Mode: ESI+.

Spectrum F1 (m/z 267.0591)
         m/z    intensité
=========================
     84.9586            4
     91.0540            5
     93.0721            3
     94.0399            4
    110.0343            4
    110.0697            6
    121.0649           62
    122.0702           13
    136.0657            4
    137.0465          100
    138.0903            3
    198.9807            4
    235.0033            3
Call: Unassigned. Retention 0.6 min.

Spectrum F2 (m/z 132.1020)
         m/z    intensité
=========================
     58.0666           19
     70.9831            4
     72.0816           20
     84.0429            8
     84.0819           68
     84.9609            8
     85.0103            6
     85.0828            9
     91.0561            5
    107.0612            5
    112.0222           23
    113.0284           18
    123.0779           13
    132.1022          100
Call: Ion formula C6H14NO2+; adduct and structure open. A better scan would help confirm this. Retention 0.3 min.

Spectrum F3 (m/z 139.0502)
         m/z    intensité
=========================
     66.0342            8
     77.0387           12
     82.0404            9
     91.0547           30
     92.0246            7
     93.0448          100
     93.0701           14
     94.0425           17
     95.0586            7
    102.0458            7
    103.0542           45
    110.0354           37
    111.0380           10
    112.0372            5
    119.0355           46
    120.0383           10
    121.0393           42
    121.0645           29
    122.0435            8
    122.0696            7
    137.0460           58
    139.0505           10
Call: [M+H]+ of C6H6N2O2; best candidate, uncertain: Urocanic acid, O=C(O)C=Cc1cnc[nH]1. Some main peaks are unassigned, so the spectrum may be mixed. Retention 0.4 min.

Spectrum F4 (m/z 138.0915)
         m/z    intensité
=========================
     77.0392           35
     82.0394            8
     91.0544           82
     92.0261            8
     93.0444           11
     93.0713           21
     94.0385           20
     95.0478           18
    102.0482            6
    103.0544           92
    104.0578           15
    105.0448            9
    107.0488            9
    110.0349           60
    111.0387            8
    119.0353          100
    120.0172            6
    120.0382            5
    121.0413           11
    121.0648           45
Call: Ion formula C8H12NO+; adduct and structure open. Retention 0.5 min.

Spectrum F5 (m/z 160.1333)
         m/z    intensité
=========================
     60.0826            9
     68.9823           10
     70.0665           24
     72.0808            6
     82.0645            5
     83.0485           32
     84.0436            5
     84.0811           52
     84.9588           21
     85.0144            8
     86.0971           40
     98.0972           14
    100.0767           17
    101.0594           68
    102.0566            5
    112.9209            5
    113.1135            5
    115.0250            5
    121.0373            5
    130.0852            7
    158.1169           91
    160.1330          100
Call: Ion formula C8H18NO2+; adduct and structure open. A better scan would help confirm this. Retention 0.3 min.
Peak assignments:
  72.0808 C4H10N+ loss of C4H8O2
  82.0645 C5H8N+ loss of C3H10O2
  83.0485 C5H7O+ loss of C3H11NO
  84.0436 C4H6NO+ loss of C4H12O
  84.0811 C5H10N+ loss of C3H8O2
  86.0971 C5H12N+ loss of C3H6O2
  98.0972 C6H12N+ loss of C2H6O2
  100.0767 C5H10NO+ loss of C3H8O
  101.0594 C5H9O2+ loss of C3H9N
  160.1330 precursor

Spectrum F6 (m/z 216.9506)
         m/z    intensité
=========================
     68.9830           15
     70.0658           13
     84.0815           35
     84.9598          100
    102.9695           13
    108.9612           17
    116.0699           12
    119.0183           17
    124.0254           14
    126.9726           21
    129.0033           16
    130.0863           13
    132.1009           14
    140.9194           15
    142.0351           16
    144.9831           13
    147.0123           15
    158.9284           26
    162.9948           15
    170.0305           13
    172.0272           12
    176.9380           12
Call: Likely inorganic or metal-containing ion. A better scan would help confirm this. Retention 0.2 min.

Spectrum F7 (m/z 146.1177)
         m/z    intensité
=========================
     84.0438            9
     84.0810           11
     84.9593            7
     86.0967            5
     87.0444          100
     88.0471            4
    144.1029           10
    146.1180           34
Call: [M]+ of C7H16NO2; best candidate, uncertain: Acetylcholine, CC(=O)OCC[N+](C)(C)C. Retention 0.3 min.
Peak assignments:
  84.0438 C4H6NO+ loss of C3H10O
  84.0810 C5H10N+ loss of C2H6O2
  86.0967 C5H12N+ loss of C2H4O2
  87.0444 C4H7O2+ loss of C3H9N
  146.1180 precursor
Ranked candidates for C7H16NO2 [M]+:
  Acetylcholine, CC(=O)OCC[N+](C)(C)C 0.57
  Deoxycarnitine, C[N+](C)(C)CCCC(=O)O 0.09
  something else 0.34

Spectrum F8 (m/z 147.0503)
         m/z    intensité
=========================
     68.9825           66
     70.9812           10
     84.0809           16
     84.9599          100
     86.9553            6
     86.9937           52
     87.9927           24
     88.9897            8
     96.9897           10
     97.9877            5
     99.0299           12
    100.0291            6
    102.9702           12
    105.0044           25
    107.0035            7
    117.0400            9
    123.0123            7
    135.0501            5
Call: Losses from the precursor: C3H6 to 105.0044. Retention 0.2 min.

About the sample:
Source: Acinonyx jubatus
Mass spectrometer: maXis
Health: healthy
Treatment: diet change to new meat diet
Material: feces
Time: DAY 12
Method: C18 positive ESI maXis
Study: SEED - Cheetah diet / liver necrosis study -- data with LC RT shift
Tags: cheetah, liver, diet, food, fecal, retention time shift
